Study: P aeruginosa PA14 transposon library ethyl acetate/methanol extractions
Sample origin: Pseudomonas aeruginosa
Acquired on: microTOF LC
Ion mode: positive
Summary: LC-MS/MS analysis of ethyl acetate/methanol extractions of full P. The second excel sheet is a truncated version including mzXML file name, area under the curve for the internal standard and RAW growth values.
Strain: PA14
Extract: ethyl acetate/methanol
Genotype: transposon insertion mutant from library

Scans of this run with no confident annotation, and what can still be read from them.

spec = Spectrum(spectrum_id=1, precursor_mz=576.3491, rt_s=177, ms2=[(110.0696, 202, "C5H8N3+"), (116.0666, 238), (128.0868, 133), (144.0874, 144), (151.0965, 105), (155.0711, 108, "C8H11O3+"), (157.0938, 155), (178.1332, 339, "C10H16N3+"), (183.1474, 480), (211.1456, 580), (211.2430, 123, "C15H31+"), (212.1518, 137), (213.0813, 148), (223.1565, 999), (229.1517, 357), (237.1440, 123), (251.1507, 978), (252.1517, 224), (254.1344, 115), (278.1490, 115), (300.1365, 126), (326.2048, 440), (327.2010, 126), (399.1656, 133), (433.2994, 130), (455.1828, 133), (552.3081, 119), (573.3110, 119)])
C28H46N7O6+; most likely C28H45N7O6 as [M+H]+. No structure assigned. Class: Polypeptides. This scan alone may not settle the call. Estimated probability 0.90.
Chance of each structure for C28H45N7O6 [M+H]+: CC(C)CC(NC(=O)C1CCCN1C(=O)C(CC(C)C)NC(=O)C(N)Cc1cnc[nH]1)C(=O)N1CCCC1C(=O)O: 0.30; CCC(C)C(NC(=O)C1CCCN1C(=O)C(NC(=O)C(N)Cc1cnc[nH]1)C(C)CC)C(=O)N1CCCC1C(=O)O (in silico): 0.03; CCC(C)C(NC(=O)C(N)Cc1cnc[nH]1)C(=O)N1CCCC1C(=O)NC(CC(C)C)C(=O)N1CCCC1C(=O)O (in silico): 0.03; not listed: 0.64

spec = Spectrum(spectrum_id=2, precursor_mz=602.2648, rt_s=179, ms2=[(116.0737, 123), (136.0858, 160, "C7H10N3+"), (156.0574, 98), (164.0866, 160), (167.0768, 149), (183.1468, 132), (204.1521, 90, "C9H22N3S+"), (205.0913, 90), (215.1244, 93), (217.1330, 999, "C13H17N2O+"), (218.1467, 129), (238.1174, 93), (243.0844, 95), (244.1250, 90), (245.1273, 463), (259.0975, 152), (263.1364, 261), (277.1726, 87), (278.1604, 121), (311.1693, 93), (313.1400, 118), (316.0909, 87), (337.0992, 90), (340.1357, 407), (341.1398, 143), (342.1267, 171), (360.2030, 123), (503.7390, 107)])
C29H40N5O7S+; most likely C29H39N5O7S as [M+H]+. No structure assigned. This scan alone may not settle the call. Estimated probability 0.86.
Chance of each structure for C29H39N5O7S [M+H]+: CSCCC(NC(=O)C1CCC(=O)N1)C(=O)N1CCCC1C(=O)NC(Cc1ccccc1)C(=O)N1CCCC1C(=O)O (in silico): 0.18; not listed: 0.82

spec = Spectrum(spectrum_id=3, precursor_mz=790.4139, rt_s=181, ms2=[(70.0649, 37), (120.0793, 68, "C8H10N+"), (121.0942, 39), (136.0718, 199, "C3H10N3O3+"), (155.0781, 97), (173.0844, 36), (183.1561, 95), (229.1538, 823, "C11H21N2O3+"), (230.1564, 86), (233.1279, 121, "C13H17N2O2+"), (234.1263, 97), (245.1240, 50, "C9H17N4O4+"), (261.1227, 212, "C14H17N2O3+"), (270.1398, 117, "C7H20N5O6+"), (286.1769, 396), (337.2090, 49), (338.2206, 42), (383.2275, 999), (384.2304, 217), (390.1800, 67), (408.1833, 68), (412.6942, 39), (530.2968, 141), (531.2888, 65), (562.2711, 50), (569.7928, 40), (639.3017, 35), (790.4100, 163, "precursor")])
Tentatively CCC(C)C(NC(=O)C1CCCN1C(=O)CNC(=O)C1CCCN1C(=O)C(Cc1ccccc1)NC(=O)C1CCCN1C(=O)C(N)Cc1ccc(O)cc1)C(=O)O or a related isomer (C41H55N7O9, [M+H]+). Estimated probability 0.60.
Chance of each structure for C41H55N7O9 [M+H]+: CCC(C)C(NC(=O)C1CCCN1C(=O)CNC(=O)C1CCCN1C(=O)C(Cc1ccccc1)NC(=O)C1CCCN1C(=O)C(N)Cc1ccc(O)cc1)C(=O)O: 0.60; CC(C)CC(NC(=O)C1CCCN1C(=O)CNC(=O)C1CCCN1C(=O)C(Cc1ccccc1)NC(=O)C1CCCN1C(=O)C(N)Cc1ccc(O)cc1)C(=O)O (in silico): 0.03; not listed: 0.37

spec = Spectrum(spectrum_id=4, precursor_mz=232.1338, rt_s=207, ms2=[(101.9484, 53), (104.0442, 53), (116.0418, 35), (118.0693, 40), (120.0654, 38), (130.0674, 89), (143.0737, 34), (144.0429, 84, "C9H6NO+ (loss of C5H12O)"), (145.0859, 40), (146.0596, 67, "C9H8NO+ (loss of C5H10O)"), (158.0603, 305, "C10H8NO+ (loss of C4H10O)"), (159.0673, 999), (160.0704, 59), (162.0556, 181, "C9H8NO2+ (loss of C5H10)"), (163.0587, 36), (172.0738, 301, "C11H10NO+ (loss of C3H8O)"), (173.0808, 86), (174.0838, 35), (175.0652, 165), (176.0657, 40), (184.0711, 32), (186.0897, 558, "C12H12NO+ (loss of C2H6O)"), (187.0957, 115), (189.0860, 32), (214.1161, 50), (230.1591, 73), (232.1327, 799, "precursor")])
[M+H]+ of C14H17NO2; best candidate, uncertain: 1-hydroxy-2-pentylquinolin-4-one, CCCCCc1cc(=O)c2ccccc2n1O. Class: Quinolines and derivatives. Estimated probability 0.57.
Chance of each structure for C14H17NO2 [M+H]+: 1-hydroxy-2-pentylquinolin-4-one, CCCCCc1cc(=O)c2ccccc2n1O: 0.57; not listed: 0.43

spec = Spectrum(spectrum_id=5, precursor_mz=276.1603, rt_s=208, ms2=[(82.0763, 94), (91.0577, 100), (95.0852, 89, "C7H11+"), (130.0570, 75), (146.0626, 81), (156.0416, 81), (158.0565, 137), (159.0762, 105), (160.0642, 108), (162.0623, 83), (175.0633, 999), (176.0691, 78), (177.0651, 67), (184.0884, 59), (186.0568, 197), (187.0754, 73, "C12H11O2+ (loss of C4H11NO)"), (188.0851, 70), (191.0605, 65), (198.0870, 78), (205.0732, 73), (212.1062, 81, "C14H14NO+ (loss of C2H8O2)"), (228.1425, 65), (229.1449, 94), (256.1365, 70), (258.1489, 533, "C16H20NO2+ (loss of H2O)"), (259.1509, 207), (260.1556, 62), (274.1821, 218)])
Ion formula probably C16H22NO3+. Estimated probability 0.57.

spec = Spectrum(spectrum_id=6, precursor_mz=466.3137, rt_s=215, ms2=[(143.0838, 153, "C11H11+"), (147.1119, 179), (157.1043, 182), (158.0813, 146, "C7H12NO3+"), (159.1155, 339, "C12H15+"), (173.1370, 140), (185.1347, 143), (189.1295, 153, "C13H17O+"), (197.1333, 215, "C15H17+"), (198.1226, 247), (199.1487, 277, "C15H19+"), (209.1319, 332, "C16H17+"), (210.1332, 247, "C8H20NO5+"), (211.1433, 368), (213.1589, 348), (225.1646, 169, "C17H21+"), (227.1441, 374, "C16H19O+"), (238.1792, 185, "C14H24NO2+"), (240.1872, 146), (281.1859, 143), (316.1927, 146), (318.2066, 153, "C19H28NO3+"), (319.2472, 325, "C17H35O5+"), (320.2405, 234), (337.2513, 999, "C24H33O+"), (338.2535, 364), (412.2837, 983, "C26H38NO3+ (loss of 3 H2O)"), (413.3010, 176)])
Likely glycocholic acid, CC(CCC(=O)NCC(=O)O)C1CCC2C3C(O)CC4CC(O)CCC4(C)C3CC(O)C12C (C26H43NO6, [M+H]+). Class: Steroids and steroid derivatives. Estimated probability 0.82.
Chance of each structure for C26H43NO6 [M+H]+: glycocholic acid, CC(CCC(=O)NCC(=O)O)C1CCC2C3C(O)CC4CC(O)CCC4(C)C3CC(O)C12C: 0.82; not listed: 0.18

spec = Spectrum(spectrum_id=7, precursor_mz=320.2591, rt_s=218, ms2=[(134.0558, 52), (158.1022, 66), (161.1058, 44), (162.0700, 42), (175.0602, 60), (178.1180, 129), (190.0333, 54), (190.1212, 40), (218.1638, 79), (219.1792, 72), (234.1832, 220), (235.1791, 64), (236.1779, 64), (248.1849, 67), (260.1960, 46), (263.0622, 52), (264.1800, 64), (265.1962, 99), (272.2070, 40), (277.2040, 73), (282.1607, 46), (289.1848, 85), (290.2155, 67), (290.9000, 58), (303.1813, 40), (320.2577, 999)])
Ion formula probably C20H34NO2+.

spec = Spectrum(spectrum_id=8, precursor_mz=304.1910, rt_s=241, ms2=[(132.0522, 37), (145.0475, 33), (147.0734, 38), (156.0734, 60), (158.0611, 80, "C10H8NO+"), (159.0669, 215), (160.0723, 44), (167.9242, 40), (172.0712, 85), (174.0527, 83), (175.0579, 70), (176.0705, 134, "C10H10NO2+"), (183.0738, 57), (184.0742, 197), (186.0518, 49), (188.0706, 70, "C11H10NO2+"), (196.0736, 63), (198.0888, 159), (199.0974, 42), (201.0878, 46), (212.1078, 70), (217.0735, 35), (244.1751, 58), (267.1727, 54), (286.1812, 999, "C18H24NO2+ (loss of H2O)"), (287.1810, 205), (288.1675, 36), (304.1953, 81)])
Ion formula probably C18H26NO3+. Estimated probability 0.82.

spec = Spectrum(spectrum_id=9, precursor_mz=276.1606, rt_s=251, ms2=[(83.0841, 39), (104.0637, 31), (128.0440, 31), (146.0583, 73, "C9H8NO+"), (147.0693, 75), (158.0614, 53, "C10H8NO+"), (159.0689, 377), (160.0653, 55), (161.0711, 38), (162.0541, 38), (172.0751, 84, "C11H10NO+"), (175.0622, 700), (176.0719, 90, "C10H10NO2+"), (187.0928, 45), (188.0692, 79, "C11H10NO2+ (loss of C5H12O)"), (202.0874, 96, "C12H12NO2+ (loss of C4H10O)"), (214.1093, 34), (230.1010, 31), (258.1545, 30), (273.2072, 95), (274.1819, 999), (276.1639, 99)])
Ion formula probably C16H22NO3+. This scan alone may not settle the call. Estimated probability 0.59.
Chance of each structure: 2-heptyl-1,3-dihydroxyquinolin-4-one, CCCCCCCc1c(O)c(=O)c2ccccc2n1O as [M+H]+: 0.08; 1-hydroxy-2-(7-hydroxyheptyl)quinolin-1-ium-4-ol, OCCCCCCCc1cc(O)c2ccccc2[n+]1O as [M+H]+: 0.06; 3-hydroxy-2-(7-hydroxyheptyl)-1H-quinolin-4-one, OCCCCCCCc1nc2ccccc2c(O)c1O as [M+H]+ (in silico): 0.06; not listed: 0.80

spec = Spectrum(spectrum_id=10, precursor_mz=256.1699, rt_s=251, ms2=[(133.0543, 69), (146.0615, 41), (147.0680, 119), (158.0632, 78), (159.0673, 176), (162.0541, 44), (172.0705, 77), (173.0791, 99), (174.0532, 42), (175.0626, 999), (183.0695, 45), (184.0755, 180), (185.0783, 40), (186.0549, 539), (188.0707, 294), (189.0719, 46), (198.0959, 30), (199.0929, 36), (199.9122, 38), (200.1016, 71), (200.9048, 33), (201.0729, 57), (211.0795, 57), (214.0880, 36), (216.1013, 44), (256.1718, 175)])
Ion formula C17H22NO+; adduct and structure open. Some main peaks are unassigned, so the spectrum may be mixed.

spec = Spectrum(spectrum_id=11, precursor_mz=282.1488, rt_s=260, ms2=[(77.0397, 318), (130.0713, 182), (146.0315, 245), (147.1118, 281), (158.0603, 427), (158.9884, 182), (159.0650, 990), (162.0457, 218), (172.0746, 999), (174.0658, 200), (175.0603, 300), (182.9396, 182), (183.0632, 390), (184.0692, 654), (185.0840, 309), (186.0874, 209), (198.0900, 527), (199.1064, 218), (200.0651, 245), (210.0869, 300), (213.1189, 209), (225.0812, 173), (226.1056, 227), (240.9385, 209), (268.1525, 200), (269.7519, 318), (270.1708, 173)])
Ion formula probably C18H20NO2+. This scan alone may not settle the call. Some main peaks are unassigned, so the spectrum may be mixed.

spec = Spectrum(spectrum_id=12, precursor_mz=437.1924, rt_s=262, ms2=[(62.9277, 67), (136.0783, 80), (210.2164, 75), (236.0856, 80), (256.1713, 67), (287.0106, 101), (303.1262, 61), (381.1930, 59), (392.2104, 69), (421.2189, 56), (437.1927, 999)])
Ion formula probably C24H30NaO6+. Another ion of the same compound would help confirm this.

spec = Spectrum(spectrum_id=13, precursor_mz=298.2169, rt_s=274, ms2=[(130.0638, 21, "C9H8N+"), (158.0594, 41, "C10H8NO+"), (159.0672, 444), (160.0708, 48), (172.0744, 365, "C11H10NO+"), (173.0820, 75), (176.0736, 15), (183.0691, 28), (184.0743, 68, "C12H10NO+"), (186.0900, 36, "C12H12NO+"), (188.0734, 15), (196.0708, 15), (198.0929, 54, "C13H12NO+"), (199.0953, 15), (210.0908, 26), (224.1066, 18), (296.1971, 91), (298.2163, 999, "precursor")])
Tentatively CCCCCCCCC=CCc1cc(=O)c2ccccc2[nH]1 or a related isomer (C20H27NO, [M+H]+). Class: Quinolines and derivatives. Estimated probability 0.51.
Chance of each structure for C20H27NO [M+H]+: CCCCCCCCC=CCc1cc(=O)c2ccccc2[nH]1: 0.51; 2-[(E)-dec-1-enyl]-1-methylquinolin-4-one, CCCCCCCCC=Cc1cc(=O)c2ccccc2n1C: 0.06; 2-octyl-1-prop-1-enylquinolin-4-one, CC=Cn1c(CCCCCCCC)cc(=O)c2ccccc21: 0.04; not listed: 0.39

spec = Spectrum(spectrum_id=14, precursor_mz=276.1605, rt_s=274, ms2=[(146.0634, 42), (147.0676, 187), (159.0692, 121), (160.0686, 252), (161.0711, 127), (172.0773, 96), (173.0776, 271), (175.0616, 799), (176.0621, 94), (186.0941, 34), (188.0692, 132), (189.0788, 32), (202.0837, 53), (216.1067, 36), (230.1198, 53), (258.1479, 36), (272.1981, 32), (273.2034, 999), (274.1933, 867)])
Ion formula probably C16H22NO3+. This scan alone may not settle the call. Some main peaks are unassigned, so the spectrum may be mixed.

spec = Spectrum(spectrum_id=15, precursor_mz=543.3937, rt_s=277, ms2=[(270.1870, 211, "C18H24NO+"), (271.1871, 36), (272.2026, 999, "C18H26NO+"), (273.2068, 183)])
Ion formula probably C36H51N2O2+. Estimated probability 0.76.
